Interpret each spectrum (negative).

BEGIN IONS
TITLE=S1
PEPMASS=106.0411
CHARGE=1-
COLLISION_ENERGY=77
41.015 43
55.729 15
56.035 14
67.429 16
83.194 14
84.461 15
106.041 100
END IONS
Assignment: Ion formula C5H4N3-; adduct and structure open. This scan alone may not settle the call. It comes off at 15.1 min.

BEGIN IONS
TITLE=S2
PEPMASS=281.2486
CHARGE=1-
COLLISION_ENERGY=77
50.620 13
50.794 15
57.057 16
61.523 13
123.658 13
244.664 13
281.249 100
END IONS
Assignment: Ion formula probably C18H33O2-. This scan alone may not settle the call. It comes off at 15.2 min.

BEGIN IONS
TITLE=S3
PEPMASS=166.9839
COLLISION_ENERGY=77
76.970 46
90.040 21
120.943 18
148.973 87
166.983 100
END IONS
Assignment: Reads as inorganic or metal-containing ion. It comes off at 15.1 min.

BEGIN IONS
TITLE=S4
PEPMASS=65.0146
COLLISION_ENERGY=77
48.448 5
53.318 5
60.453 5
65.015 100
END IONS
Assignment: Ion formula probably C3HN2-. This scan alone may not settle the call. It comes off at 15.2 min.

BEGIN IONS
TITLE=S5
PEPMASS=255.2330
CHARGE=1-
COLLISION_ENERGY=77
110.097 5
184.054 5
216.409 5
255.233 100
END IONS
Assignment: Ion formula C16H31O2-; adduct and structure open. This scan alone may not settle the call. It comes off at 15.1 min.

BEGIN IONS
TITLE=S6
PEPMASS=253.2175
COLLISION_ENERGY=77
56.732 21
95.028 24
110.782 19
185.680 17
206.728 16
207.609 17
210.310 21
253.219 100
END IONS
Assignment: Ion formula C16H29O2-; adduct and structure open. This scan alone may not settle the call. Much of the strong signal is not assigned to this ion. It comes off at 15.2 min.

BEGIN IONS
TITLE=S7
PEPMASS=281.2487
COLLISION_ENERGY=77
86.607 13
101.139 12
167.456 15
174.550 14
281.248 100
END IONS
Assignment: Ion formula C18H33O2-; adduct and structure open. This scan alone may not settle the call. It comes off at 15.1 min.

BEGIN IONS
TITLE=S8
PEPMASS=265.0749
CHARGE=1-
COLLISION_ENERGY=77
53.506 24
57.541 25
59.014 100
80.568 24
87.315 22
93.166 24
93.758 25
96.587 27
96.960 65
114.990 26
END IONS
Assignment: Ion formula probably C10H17O6S-. Much of the strong signal is not assigned to this ion. It comes off at 15.1 min.

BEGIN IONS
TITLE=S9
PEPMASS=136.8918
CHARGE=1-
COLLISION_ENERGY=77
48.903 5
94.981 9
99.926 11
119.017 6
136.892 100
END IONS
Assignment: Reads as inorganic or metal-containing ion. The spectrum may be mixed. It comes off at 15.2 min.

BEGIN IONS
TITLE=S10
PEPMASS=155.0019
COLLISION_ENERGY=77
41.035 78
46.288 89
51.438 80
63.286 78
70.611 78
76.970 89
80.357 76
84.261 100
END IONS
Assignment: Ion formula C3H7O5S-; adduct and structure open. This scan alone may not settle the call. Much of the strong signal is not assigned to this ion. It comes off at 15.1 min.

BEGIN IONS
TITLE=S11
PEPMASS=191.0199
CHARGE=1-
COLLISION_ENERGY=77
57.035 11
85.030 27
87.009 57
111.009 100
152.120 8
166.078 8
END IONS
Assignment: Likely Citric acid, O=C(O)CC(O)(CC(=O)O)C(=O)O or a close isomer (C6H8O7, [M-H]-). Class: Carboxylic acids and derivatives. It comes off at 15.2 min.
Candidates for C6H8O7 [M-H]-, with the chance of each: Citric acid, O=C(O)CC(O)(CC(=O)O)C(=O)O, p=0.46; not listed, p=0.54
Fragment ions: 57.035 C3H5O- loss of C3H2O6; 85.030 C4H5O2- loss of C2H2O5; 87.009 C3H3O3- loss of C3H4O4; 111.009 C5H3O3- loss of CH4O4

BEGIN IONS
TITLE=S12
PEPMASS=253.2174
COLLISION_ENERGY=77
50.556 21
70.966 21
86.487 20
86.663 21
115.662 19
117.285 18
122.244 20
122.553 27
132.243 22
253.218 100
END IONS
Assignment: Ion formula C16H29O2-; adduct and structure open. This scan alone may not settle the call. Much of the strong signal is not assigned to this ion. The spectrum may be mixed. It comes off at 15.1 min.

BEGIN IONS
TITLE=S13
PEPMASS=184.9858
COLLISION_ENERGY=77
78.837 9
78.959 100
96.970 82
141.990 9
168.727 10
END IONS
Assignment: Tentatively 3-phosphoglyceric acid, O=C(O)C(O)COP(=O)(O)O or a related isomer (C3H7O7P, [M-H]-). It comes off at 15.2 min.
Candidates for C3H7O7P [M-H]-, with the chance of each: 3-phosphoglyceric acid, O=C(O)C(O)COP(=O)(O)O, p=0.41; 2-phosphoglyceric acid, O=C(O)C(CO)OP(=O)(O)O, p=0.28; (3-hydroperoxy-2-oxopropyl) dihydrogen phosphate, O=C(COO)COP(=O)(O)O, p=0.06; not listed, p=0.25
Fragment ions: 78.959 O3P- loss of C3H6O4; 96.970 H2O4P- loss of C3H4O3

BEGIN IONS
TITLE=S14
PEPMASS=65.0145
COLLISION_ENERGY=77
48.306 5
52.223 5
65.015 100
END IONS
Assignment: Ion formula C3HN2-; adduct and structure open. This scan alone may not settle the call. It comes off at 15.1 min.

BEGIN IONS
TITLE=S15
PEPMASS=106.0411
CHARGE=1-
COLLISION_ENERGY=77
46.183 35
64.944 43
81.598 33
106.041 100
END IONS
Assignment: Ion formula C5H4N3-; adduct and structure open. This scan alone may not settle the call. Much of the strong signal is not assigned to this ion. It comes off at 15.0 min.

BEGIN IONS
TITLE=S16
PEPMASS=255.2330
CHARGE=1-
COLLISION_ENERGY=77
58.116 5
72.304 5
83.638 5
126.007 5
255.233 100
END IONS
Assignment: Ion formula probably C16H31O2-. This scan alone may not settle the call. It comes off at 15.1 min.

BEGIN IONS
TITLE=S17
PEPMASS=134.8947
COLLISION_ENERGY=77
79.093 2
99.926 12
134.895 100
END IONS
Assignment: Reads as inorganic or metal-containing ion. This scan alone may not settle the call. It comes off at 15.2 min.

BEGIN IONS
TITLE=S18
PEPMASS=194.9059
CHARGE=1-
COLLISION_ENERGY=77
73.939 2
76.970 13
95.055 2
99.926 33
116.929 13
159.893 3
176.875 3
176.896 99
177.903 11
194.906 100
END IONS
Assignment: Reads as inorganic or metal-containing ion. It comes off at 15.2 min.

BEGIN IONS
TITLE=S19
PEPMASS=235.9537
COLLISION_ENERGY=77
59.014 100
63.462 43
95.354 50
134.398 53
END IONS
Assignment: Reads as inorganic or metal-containing ion. This scan alone may not settle the call. It comes off at 15.1 min.

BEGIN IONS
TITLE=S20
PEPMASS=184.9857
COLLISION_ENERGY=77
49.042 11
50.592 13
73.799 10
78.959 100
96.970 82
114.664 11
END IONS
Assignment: C3H6O7P-; most likely C3H7O7P as [M-H]-. No structure assigned. It comes off at 15.1 min.
Candidates for C3H7O7P [M-H]-, with the chance of each: 3-phosphoglyceric acid, O=C(O)C(O)COP(=O)(O)O, p=0.41; 2-phosphoglyceric acid, O=C(O)C(CO)OP(=O)(O)O, p=0.27; (3-hydroperoxy-2-oxopropyl) dihydrogen phosphate, O=C(COO)COP(=O)(O)O, p=0.06; not listed, p=0.26
Fragment ions: 78.959 O3P- loss of C3H6O4; 96.970 H2O4P- loss of C3H4O3

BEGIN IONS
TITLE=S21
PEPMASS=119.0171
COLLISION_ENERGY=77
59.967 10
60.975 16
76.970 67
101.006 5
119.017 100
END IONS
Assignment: Ion formula probably C4H7O2S-. It comes off at 15.1 min.
Fragment ions: 60.975 CHOS- loss of C3H6O; 76.970 CHO2S- loss of C3H6; 101.006 C4H5OS- loss of H2O; 119.017 C4H7O2S- (precursor)

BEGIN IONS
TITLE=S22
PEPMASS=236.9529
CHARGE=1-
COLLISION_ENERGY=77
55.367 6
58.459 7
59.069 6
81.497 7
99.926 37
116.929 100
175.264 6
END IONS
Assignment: Reads as inorganic or metal-containing ion. This scan alone may not settle the call. It comes off at 15.1 min.

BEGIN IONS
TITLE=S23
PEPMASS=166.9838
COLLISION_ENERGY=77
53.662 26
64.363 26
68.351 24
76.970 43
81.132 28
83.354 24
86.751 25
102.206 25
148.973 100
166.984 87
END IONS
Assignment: Reads as inorganic or metal-containing ion. It comes off at 15.1 min.

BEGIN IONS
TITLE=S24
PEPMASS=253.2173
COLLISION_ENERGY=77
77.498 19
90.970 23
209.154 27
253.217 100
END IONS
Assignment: Ion formula C16H29O2-; adduct and structure open. This scan alone may not settle the call. The spectrum may be mixed. It comes off at 15.0 min.

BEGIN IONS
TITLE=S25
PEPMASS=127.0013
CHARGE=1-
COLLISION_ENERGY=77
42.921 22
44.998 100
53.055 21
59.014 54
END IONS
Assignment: Likely salt cluster ion: C3H4O4Na-. This scan alone may not settle the call. It comes off at 15.0 min.

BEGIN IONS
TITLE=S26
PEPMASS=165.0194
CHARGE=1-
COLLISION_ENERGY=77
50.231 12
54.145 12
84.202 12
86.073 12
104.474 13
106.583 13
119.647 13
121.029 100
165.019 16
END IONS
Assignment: C8H5O4-; most likely C8H6O4 as [M-H]-. No structure assigned. This scan alone may not settle the call. It comes off at 15.1 min.
Fragment ions: 121.029 C7H5O2- loss of CO2; 165.019 C8H5O4- (precursor)

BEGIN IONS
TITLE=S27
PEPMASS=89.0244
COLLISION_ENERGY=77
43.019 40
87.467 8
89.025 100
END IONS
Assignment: Ion formula C3H5O3-; adduct and structure open. This scan alone may not settle the call. It comes off at 15.1 min.
Fragment ions: 43.019 C2H3O- loss of CH2O2; 89.025 C3H5O3- (precursor)

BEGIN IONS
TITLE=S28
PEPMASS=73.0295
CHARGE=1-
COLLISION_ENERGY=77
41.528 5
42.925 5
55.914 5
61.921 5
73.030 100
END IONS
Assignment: Ion formula C3H5O2-; adduct and structure open. It comes off at 15.1 min.

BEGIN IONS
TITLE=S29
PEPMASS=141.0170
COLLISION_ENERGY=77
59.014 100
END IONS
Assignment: Likely salt cluster ion: C4H6O4Na-. This scan alone may not settle the call. It comes off at 15.1 min.

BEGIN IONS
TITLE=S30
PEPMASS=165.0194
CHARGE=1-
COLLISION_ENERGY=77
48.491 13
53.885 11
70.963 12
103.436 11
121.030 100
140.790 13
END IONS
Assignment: C8H5O4-; most likely C8H6O4 as [M-H]-. No structure assigned. This scan alone may not settle the call. It comes off at 15.1 min.
Fragment ions: 121.030 C7H5O2- loss of CO2

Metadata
Instrument: Thermo Orbitrap Exploris 240
Run type: pooled QC
Run details: material: Bacterial cells
Title: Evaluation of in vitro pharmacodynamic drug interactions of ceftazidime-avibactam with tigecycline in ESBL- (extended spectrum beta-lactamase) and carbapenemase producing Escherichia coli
